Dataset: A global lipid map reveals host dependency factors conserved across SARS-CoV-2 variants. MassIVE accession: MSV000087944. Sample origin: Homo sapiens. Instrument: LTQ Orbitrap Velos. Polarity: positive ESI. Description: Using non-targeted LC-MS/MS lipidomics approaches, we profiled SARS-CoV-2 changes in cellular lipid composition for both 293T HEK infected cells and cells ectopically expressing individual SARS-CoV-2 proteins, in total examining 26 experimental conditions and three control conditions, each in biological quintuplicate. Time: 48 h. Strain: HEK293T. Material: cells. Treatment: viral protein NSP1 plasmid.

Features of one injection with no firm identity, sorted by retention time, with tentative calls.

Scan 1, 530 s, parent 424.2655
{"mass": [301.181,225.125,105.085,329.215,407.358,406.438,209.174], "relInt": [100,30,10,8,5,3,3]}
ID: Ranked ion formulas (unconfirmed): C22H38N3O3S+ 0.13.

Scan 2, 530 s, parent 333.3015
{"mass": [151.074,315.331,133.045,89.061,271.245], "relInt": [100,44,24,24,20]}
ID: The ion is C19H41O4+. A better scan would help confirm this. Much of the strong signal is not assigned to this ion.

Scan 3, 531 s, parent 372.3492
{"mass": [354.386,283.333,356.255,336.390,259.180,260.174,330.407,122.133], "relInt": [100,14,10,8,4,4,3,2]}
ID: Best ion formula, uncertain: C22H46NO3+. Much of the strong signal is not assigned to this ion.
